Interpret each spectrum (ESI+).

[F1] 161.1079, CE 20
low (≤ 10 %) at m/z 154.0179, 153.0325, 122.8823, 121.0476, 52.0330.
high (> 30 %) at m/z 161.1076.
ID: Best ion formula, uncertain: C10H13N2+. A better scan would help confirm this.

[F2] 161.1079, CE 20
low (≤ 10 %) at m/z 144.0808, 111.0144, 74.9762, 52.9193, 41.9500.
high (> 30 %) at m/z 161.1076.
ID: Best ion formula, uncertain: C10H13N2+. A better scan would help confirm this.

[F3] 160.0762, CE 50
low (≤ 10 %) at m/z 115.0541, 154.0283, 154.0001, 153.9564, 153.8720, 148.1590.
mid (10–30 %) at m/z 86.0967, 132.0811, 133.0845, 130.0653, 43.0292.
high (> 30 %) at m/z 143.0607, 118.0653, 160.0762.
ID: C10H10NO+; most likely C10H9NO as [M+H]+. No structure assigned.

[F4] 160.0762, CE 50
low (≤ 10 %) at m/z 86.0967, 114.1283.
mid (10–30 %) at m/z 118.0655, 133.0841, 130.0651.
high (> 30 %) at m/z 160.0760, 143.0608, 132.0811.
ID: C10H10NO+; most likely C10H9NO as [M+H]+. No structure assigned.

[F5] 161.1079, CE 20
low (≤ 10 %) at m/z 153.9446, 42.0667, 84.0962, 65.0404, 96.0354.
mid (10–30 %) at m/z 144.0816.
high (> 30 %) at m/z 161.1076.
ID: Best ion formula, uncertain: C10H13N2+. A better scan would help confirm this.

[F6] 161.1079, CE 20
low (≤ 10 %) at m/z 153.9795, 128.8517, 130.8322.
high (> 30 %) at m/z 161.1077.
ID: Best ion formula, uncertain: C10H13N2+. A better scan would help confirm this.

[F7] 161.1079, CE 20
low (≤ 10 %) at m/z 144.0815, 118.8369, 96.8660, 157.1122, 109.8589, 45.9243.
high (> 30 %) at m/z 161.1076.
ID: Best ion formula, uncertain: C10H13N2+. A better scan would help confirm this.

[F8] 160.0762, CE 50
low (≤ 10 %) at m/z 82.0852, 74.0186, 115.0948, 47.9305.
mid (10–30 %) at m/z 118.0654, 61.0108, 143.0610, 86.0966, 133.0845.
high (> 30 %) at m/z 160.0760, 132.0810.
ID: C10H10NO+; most likely C10H9NO as [M+H]+. No structure assigned.

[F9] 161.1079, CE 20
low (≤ 10 %) at m/z 144.0811 [C10H10N+ (loss of NH3)], 153.8188, 46.0167.
mid (10–30 %) at m/z 134.0967 [C9H12N+ (loss of HCN)].
high (> 30 %) at m/z 161.1076 [C10H13N2+ (precursor)].
ID: C10H13N2+; most likely C10H12N2 as [M+H]+. No structure assigned. A better scan would help confirm this. Confidence 0.78.

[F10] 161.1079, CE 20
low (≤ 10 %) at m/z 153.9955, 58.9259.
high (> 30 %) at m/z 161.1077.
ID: Best ion formula, uncertain: C10H13N2+. A better scan would help confirm this.

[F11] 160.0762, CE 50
low (≤ 10 %) at m/z 133.0847, 142.0656 [C10H8N+ (loss of H2O)], 44.0497 [C2H6N+].
mid (10–30 %) at m/z 118.0651 [C8H8N+ (loss of C2H2O)], 55.9899, 130.0657 [C9H8N+ (loss of CH2O)], 134.0966.
high (> 30 %) at m/z 160.0760 [C10H10NO+ (precursor)], 132.0812 [C9H10N+ (loss of CO)].
ID: [M+H]+ of C10H9NO; best candidate, uncertain: Indole-3-acetaldehyde, O=CCc1c[nH]c2ccccc12. Confidence 0.52.
Structure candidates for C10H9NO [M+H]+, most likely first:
- 52% Indole-3-acetaldehyde, O=CCc1c[nH]c2ccccc12
- 48% none of these

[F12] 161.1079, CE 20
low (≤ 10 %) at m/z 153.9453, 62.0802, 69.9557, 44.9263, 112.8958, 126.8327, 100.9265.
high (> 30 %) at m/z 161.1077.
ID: Best ion formula, uncertain: C10H13N2+. A better scan would help confirm this.

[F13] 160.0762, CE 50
low (≤ 10 %) at m/z 117.0575 [C8H7N+•], 131.0999, 153.9439, 115.0546 [C9H7+ (loss of CH3NO)], 61.9599, 118.0208, 133.0766, 105.0703 [C8H9+ (loss of C2HNO)].
mid (10–30 %) at m/z 133.0847, 130.0653 [C9H8N+ (loss of CH2O)], 118.0657 [C8H8N+ (loss of C2H2O)], 154.0184.
high (> 30 %) at m/z 160.0763 [C10H10NO+ (precursor)], 132.0812 [C9H10N+ (loss of CO)].
ID: [M+H]+ of C10H9NO; best candidate, uncertain: Indole-3-acetaldehyde, O=CCc1c[nH]c2ccccc12. Confidence 0.57.
Structure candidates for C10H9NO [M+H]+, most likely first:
- 57% Indole-3-acetaldehyde, O=CCc1c[nH]c2ccccc12
- 43% none of these

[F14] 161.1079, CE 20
low (≤ 10 %) at m/z 120.0811 [C8H10N+ (loss of C2H3N)], 144.0811 [C10H10N+ (loss of NH3)], 129.8670, 51.0223 [C4H3+], 136.1379.
high (> 30 %) at m/z 161.1076 [C10H13N2+ (precursor)].
ID: Best ion formula, uncertain: C10H13N2+. A better scan would help confirm this. Confidence 0.77.

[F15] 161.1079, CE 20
low (≤ 10 %) at m/z 144.0813 [C10H10N+ (loss of NH3)], 153.8837, 107.9517, 128.0946, 54.0743, 157.9371.
high (> 30 %) at m/z 161.1077 [C10H13N2+ (precursor)], 134.0967 [C9H12N+ (loss of HCN)].
ID: C10H13N2+; most likely C10H12N2 as [M+H]+. No structure assigned. A better scan would help confirm this. Confidence 0.79.

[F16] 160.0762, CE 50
low (≤ 10 %) at m/z 130.0651 [C9H8N+ (loss of CH2O)], 153.9267, 133.0771, 143.0197, 120.8371.
mid (10–30 %) at m/z 133.0844.
high (> 30 %) at m/z 160.0761 [C10H10NO+ (precursor)], 132.0809 [C9H10N+ (loss of CO)].
ID: C10H10NO+; most likely C10H9NO as [M+H]+. No structure assigned. Confidence 0.73.
Structure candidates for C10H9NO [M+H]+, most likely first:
- 33% Indole-3-acetaldehyde, O=CCc1c[nH]c2ccccc12
- 3% quinolin-4-ylmethanol, OCc1ccnc2ccccc12
- 64% none of these

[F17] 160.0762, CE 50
low (≤ 10 %) at m/z 153.9020, 100.8917, 153.9252, 40.9829.
mid (10–30 %) at m/z 118.0654 [C8H8N+ (loss of C2H2O)], 133.0844, 130.0653 [C9H8N+ (loss of CH2O)].
high (> 30 %) at m/z 160.0760 [C10H10NO+ (precursor)], 132.0811 [C9H10N+ (loss of CO)].
ID: C10H10NO+; most likely C10H9NO as [M+H]+. No structure assigned. Class: Indoles and derivatives. Confidence 0.89.
Structure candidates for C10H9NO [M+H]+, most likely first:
- 27% Indole-3-acetaldehyde, O=CCc1c[nH]c2ccccc12
- 73% none of these

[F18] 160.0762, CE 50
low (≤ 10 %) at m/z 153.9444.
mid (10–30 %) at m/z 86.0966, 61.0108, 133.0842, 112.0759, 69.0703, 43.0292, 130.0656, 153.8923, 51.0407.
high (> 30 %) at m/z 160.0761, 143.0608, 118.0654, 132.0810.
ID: C10H10NO+; most likely C10H9NO as [M+H]+. No structure assigned.

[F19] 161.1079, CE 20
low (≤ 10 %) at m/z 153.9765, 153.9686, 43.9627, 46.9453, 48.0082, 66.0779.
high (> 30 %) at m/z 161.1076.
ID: Best ion formula, uncertain: C10H13N2+. A better scan would help confirm this.

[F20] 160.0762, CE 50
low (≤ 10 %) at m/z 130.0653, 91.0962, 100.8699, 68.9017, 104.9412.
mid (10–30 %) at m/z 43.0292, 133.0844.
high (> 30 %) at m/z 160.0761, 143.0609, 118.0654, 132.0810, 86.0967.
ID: C10H10NO+; most likely C10H9NO as [M+H]+. No structure assigned.

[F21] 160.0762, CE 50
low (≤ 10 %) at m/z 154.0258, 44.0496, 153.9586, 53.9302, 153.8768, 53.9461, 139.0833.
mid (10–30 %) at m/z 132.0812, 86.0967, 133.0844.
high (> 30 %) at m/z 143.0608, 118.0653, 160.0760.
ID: C10H10NO+; most likely C10H9NO as [M+H]+. No structure assigned.

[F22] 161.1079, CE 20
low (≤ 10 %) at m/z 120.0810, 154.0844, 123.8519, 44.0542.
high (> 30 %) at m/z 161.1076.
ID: Best ion formula, uncertain: C10H13N2+. A better scan would help confirm this.

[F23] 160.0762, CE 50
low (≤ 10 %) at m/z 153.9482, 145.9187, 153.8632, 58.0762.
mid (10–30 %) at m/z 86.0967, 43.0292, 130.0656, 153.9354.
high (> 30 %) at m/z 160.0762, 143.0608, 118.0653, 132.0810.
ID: C10H10NO+; most likely C10H9NO as [M+H]+. No structure assigned.

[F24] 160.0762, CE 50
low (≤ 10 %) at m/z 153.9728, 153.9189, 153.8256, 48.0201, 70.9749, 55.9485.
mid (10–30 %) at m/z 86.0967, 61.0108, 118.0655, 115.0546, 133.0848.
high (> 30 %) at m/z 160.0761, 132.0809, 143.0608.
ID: C10H10NO+; most likely C10H9NO as [M+H]+. No structure assigned.

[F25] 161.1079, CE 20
low (≤ 10 %) at m/z 153.8088.
high (> 30 %) at m/z 161.1076 [C10H13N2+ (precursor)], 134.0966 [C9H12N+ (loss of HCN)].
ID: C10H13N2+; most likely C10H12N2 as [M+H]+. No structure assigned. Confidence 0.85.

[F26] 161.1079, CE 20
low (≤ 10 %) at m/z 144.0808, 153.8056, 153.8150, 141.1804.
high (> 30 %) at m/z 161.1076 [C10H13N2+ (precursor)], 134.0966 [C9H12N+ (loss of HCN)].
ID: C10H13N2+; most likely C10H12N2 as [M+H]+. No structure assigned. A better scan would help confirm this. Confidence 0.78.

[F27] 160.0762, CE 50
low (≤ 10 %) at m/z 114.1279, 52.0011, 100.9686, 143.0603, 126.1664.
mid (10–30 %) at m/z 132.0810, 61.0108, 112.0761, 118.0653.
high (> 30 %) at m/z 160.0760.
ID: Composition C10H10NO+; not identified further. A better scan would help confirm this.

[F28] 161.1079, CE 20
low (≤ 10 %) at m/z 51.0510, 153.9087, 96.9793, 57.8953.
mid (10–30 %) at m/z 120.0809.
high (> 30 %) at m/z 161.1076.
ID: Best ion formula, uncertain: C10H13N2+. A better scan would help confirm this.

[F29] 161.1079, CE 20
low (≤ 10 %) at m/z 144.0811 [C10H10N+ (loss of NH3)], 153.8198, 88.8799, 89.0563, 58.0510.
mid (10–30 %) at m/z 120.0812 [C8H10N+ (loss of C2H3N)].
high (> 30 %) at m/z 161.1077 [C10H13N2+ (precursor)].
ID: Best ion formula, uncertain: C10H13N2+. A better scan would help confirm this. Confidence 0.72.

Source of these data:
Species: Bacteroides uniformis
MS platform: Thermo Orbitrap Exploris 480
Strain: strain B5
Medium: tryptic soy broth
Material: culture supernatant
Run details: condition: MECFS; chromatography: Reversed phase; CORTECS UPLC T3 (50 x 2.1mm, 1.6um); sample source: Human gut bacteria
Project: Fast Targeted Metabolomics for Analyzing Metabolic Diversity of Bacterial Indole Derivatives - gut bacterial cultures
